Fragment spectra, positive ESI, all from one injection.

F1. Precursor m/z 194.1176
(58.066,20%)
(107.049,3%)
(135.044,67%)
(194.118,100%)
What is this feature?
Tentatively (4-carboxyphenyl)methyl-trimethylazanium, C[N+](C)(C)Cc1ccc(C(=O)O)cc1 (C11H16NO2, [M]+). Confidence 0.58. Elutes at 8.0 min.
Assigned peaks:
- 58.066 C3H8N+
- 107.049 C7H7O+ loss of C4H9NO
- 135.044 C8H7O2+ loss of C3H9N
- 194.118 C11H16NO2+ (precursor)
Chance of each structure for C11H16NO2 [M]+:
- (4-carboxyphenyl)methyl-trimethylazanium, C[N+](C)(C)Cc1ccc(C(=O)O)cc1, p=0.58
- (3-carboxyphenyl)methyl-trimethylazanium, C[N+](C)(C)Cc1cccc(C(=O)O)c1, p=0.06
- none of these, p=0.36

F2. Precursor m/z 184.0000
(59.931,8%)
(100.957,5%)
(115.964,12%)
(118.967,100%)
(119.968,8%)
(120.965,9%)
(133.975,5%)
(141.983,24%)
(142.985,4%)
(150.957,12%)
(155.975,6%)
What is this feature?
Likely inorganic or metal-containing ion. Confidence 0.80. Elutes at 8.1 min.

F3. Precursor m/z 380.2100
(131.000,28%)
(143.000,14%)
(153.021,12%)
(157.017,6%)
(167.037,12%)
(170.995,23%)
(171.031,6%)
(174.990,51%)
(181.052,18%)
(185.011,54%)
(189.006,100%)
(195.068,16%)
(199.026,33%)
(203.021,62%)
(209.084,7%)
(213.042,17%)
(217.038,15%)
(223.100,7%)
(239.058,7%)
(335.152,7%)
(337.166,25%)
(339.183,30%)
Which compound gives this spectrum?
Likely metal adduct ion. Confidence 0.87. Elutes at 8.1 min.

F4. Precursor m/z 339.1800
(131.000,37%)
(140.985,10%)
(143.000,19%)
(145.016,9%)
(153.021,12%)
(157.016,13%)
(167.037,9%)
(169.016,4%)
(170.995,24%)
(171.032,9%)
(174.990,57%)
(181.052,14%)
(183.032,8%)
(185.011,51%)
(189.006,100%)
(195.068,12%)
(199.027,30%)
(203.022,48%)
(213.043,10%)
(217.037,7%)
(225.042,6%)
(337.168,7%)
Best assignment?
Likely metal adduct ion. Confidence 0.66. Elutes at 8.1 min.

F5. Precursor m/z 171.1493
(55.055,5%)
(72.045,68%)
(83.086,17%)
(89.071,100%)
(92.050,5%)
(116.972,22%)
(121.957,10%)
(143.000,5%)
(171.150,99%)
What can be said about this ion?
Tentatively 3-Cyclohexyl-1,1-dimethylurea, CN(C)C(=O)NC1CCCCC1 (C9H18N2O, [M+H]+). Confidence 0.57. Elutes at 8.1 min.
Assigned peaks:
- 55.055 C4H7+
- 72.045 C3H6NO+ loss of C6H13N
- 83.086 C6H11+ loss of C3H8N2O
- 89.071 C3H9N2O+ loss of C6H10
- 92.050 C6H6N+ loss of C3H13NO
- 171.150 C9H19N2O+ (precursor)
Chance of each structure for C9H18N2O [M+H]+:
- 3-Cyclohexyl-1,1-dimethylurea, CN(C)C(=O)NC1CCCCC1, p=0.57
- none of these, p=0.43

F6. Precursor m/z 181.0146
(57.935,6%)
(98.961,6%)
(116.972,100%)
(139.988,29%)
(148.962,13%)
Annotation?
Likely inorganic or metal-containing ion. Confidence 0.80. Elutes at 8.2 min.

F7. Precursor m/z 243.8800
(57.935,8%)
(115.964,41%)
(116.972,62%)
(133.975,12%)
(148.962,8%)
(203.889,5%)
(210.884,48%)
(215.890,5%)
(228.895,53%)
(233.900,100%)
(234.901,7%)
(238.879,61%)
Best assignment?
Likely inorganic or metal-containing ion. Confidence 0.80. Elutes at 8.4 min.

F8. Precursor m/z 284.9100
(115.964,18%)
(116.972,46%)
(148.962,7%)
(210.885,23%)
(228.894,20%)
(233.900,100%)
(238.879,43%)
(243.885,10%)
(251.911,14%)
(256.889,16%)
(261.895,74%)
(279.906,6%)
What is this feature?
Likely inorganic or metal-containing ion. Confidence 0.80. Elutes at 8.4 min.

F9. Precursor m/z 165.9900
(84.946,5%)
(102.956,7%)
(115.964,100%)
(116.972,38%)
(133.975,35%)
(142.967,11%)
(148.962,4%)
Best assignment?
Likely inorganic or metal-containing ion. Confidence 0.80. Elutes at 8.4 min.

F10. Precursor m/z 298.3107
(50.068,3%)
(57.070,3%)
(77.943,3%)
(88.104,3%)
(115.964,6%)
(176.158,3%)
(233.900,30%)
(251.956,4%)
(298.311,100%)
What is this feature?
Best ion formula, uncertain: C19H40NO+. Elutes at 8.5 min.

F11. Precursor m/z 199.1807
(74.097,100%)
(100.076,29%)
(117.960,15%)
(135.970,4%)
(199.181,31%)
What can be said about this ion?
C11H23N2O+; most likely C11H22N2O as [M+H]+. No structure assigned. Likely class: Organic carbonic acids and derivatives. Confidence 0.75. Elutes at 8.5 min.
Assigned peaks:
- 74.097 C4H12N+
- 100.076 C5H10NO+ loss of C6H13N
- 199.181 C11H23N2O+ (precursor)
Chance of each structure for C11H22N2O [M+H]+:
- 3-cyclohexyl-1,1-diethylurea, CCN(CC)C(=O)NC1CCCCC1, p=0.49
- none of these, p=0.51

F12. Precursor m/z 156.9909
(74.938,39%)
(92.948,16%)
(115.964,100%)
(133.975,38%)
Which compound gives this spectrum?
Likely inorganic or metal-containing ion. Confidence 0.80. Elutes at 8.5 min.

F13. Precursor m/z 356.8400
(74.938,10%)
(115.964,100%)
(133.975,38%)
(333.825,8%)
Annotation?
Likely inorganic or metal-containing ion. Confidence 0.80. Elutes at 8.5 min.

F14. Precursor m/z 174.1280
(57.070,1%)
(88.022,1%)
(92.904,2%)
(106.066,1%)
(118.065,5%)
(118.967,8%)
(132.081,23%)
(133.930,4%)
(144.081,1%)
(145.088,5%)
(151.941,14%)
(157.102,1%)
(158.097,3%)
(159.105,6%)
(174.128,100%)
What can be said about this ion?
Likely 2,2,4-Trimethyl-1,2-dihydroquinoline, CC1=CC(C)(C)Nc2ccccc21 (C12H15N, [M+H]+). Confidence 0.79. Elutes at 8.5 min.
Assigned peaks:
- 57.070 C4H9+
- 106.066 C7H8N+ loss of C5H8
- 118.065 C8H8N+ loss of C4H8
- 132.081 C9H10N+ loss of C3H6
- 144.081 C10H10N+ loss of C2H6
- 145.088 C10H11N+•
- 157.102 C12H13+ loss of NH3
- 158.097 C11H12N+ loss of CH4
- 159.105 C11H13N+•
- 174.128 C12H16N+ (precursor)
Chance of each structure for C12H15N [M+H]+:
- 2,2,4-Trimethyl-1,2-dihydroquinoline, CC1=CC(C)(C)Nc2ccccc21, p=0.79
- none of these, p=0.21

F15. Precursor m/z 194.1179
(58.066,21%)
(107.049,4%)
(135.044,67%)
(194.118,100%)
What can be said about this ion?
Tentatively (4-carboxyphenyl)methyl-trimethylazanium, C[N+](C)(C)Cc1ccc(C(=O)O)cc1 (C11H16NO2, [M]+). Confidence 0.58. Elutes at 8.5 min.
Assigned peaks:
- 58.066 C3H8N+
- 107.049 C7H7O+ loss of C4H9NO
- 135.044 C8H7O2+ loss of C3H9N
- 194.118 C11H16NO2+ (precursor)
Chance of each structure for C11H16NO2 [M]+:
- (4-carboxyphenyl)methyl-trimethylazanium, C[N+](C)(C)Cc1ccc(C(=O)O)cc1, p=0.58
- (3-carboxyphenyl)methyl-trimethylazanium, C[N+](C)(C)Cc1cccc(C(=O)O)c1, p=0.06
- none of these, p=0.36

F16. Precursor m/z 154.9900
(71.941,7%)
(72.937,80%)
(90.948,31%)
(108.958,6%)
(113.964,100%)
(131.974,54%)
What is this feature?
Likely inorganic or metal-containing ion. Confidence 0.80. Elutes at 8.6 min.

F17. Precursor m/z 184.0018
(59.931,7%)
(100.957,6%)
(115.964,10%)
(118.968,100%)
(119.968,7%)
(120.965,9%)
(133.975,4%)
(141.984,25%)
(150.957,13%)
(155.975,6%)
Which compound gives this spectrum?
Likely inorganic or metal-containing ion. Confidence 0.80. Elutes at 8.6 min.

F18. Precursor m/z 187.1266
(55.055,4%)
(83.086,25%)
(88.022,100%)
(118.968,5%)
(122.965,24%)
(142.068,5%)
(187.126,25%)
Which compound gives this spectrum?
Tentatively 3-cyclohexyl-1,1-dimethylthiourea, CN(C)C(=S)NC1CCCCC1 (C9H18N2S, [M+H]+). Confidence 0.61. Elutes at 8.6 min.
Assigned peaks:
- 55.055 C4H7+
- 83.086 C6H11+
- 88.022 C3H6NS+ loss of C6H13N
- 142.068 C7H12NS+ loss of C2H7N
- 187.126 C9H19N2S+ (precursor)
Chance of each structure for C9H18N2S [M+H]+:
- 3-cyclohexyl-1,1-dimethylthiourea, CN(C)C(=S)NC1CCCCC1, p=0.61
- none of these, p=0.39

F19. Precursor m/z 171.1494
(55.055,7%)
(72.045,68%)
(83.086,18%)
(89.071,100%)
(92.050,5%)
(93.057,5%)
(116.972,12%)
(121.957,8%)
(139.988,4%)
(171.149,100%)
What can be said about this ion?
Tentatively 3-Cyclohexyl-1,1-dimethylurea, CN(C)C(=O)NC1CCCCC1 (C9H18N2O, [M+H]+). Confidence 0.58. Elutes at 8.6 min.
Assigned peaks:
- 55.055 C4H7+
- 72.045 C3H6NO+ loss of C6H13N
- 83.086 C6H11+ loss of C3H8N2O
- 89.071 C3H9N2O+ loss of C6H10
- 92.050 C6H6N+ loss of C3H13NO
- 171.149 C9H19N2O+ (precursor)
Chance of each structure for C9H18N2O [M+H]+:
- 3-Cyclohexyl-1,1-dimethylurea, CN(C)C(=O)NC1CCCCC1, p=0.58
- none of these, p=0.42

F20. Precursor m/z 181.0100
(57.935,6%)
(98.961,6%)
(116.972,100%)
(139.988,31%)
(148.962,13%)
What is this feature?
Likely inorganic or metal-containing ion. Confidence 0.80. Elutes at 8.7 min.

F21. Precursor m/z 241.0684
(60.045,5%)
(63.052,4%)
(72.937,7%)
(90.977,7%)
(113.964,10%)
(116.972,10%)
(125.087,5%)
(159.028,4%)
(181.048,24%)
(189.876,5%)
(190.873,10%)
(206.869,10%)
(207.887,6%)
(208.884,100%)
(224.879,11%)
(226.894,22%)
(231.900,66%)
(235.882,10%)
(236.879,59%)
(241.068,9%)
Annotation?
Likely inorganic or metal-containing ion. Confidence 0.80. Elutes at 8.8 min.

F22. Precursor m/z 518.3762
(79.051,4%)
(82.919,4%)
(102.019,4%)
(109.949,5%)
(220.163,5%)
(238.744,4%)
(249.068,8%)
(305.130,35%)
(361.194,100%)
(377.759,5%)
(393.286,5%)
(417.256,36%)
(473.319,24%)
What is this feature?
Neutral losses: C2H7N to 473.319. Candidate ion formulas, none certain: C31H53NO3P+, score 0.19. Elutes at 8.8 min.

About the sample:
Organism: Mus musculus
Mass spectrometer: Q Exactive
Material: pancreas
Method: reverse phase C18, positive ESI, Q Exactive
Extract: methanol-water (1:1)
Study: ABX 3D Mouse Plates 1-16
Accession: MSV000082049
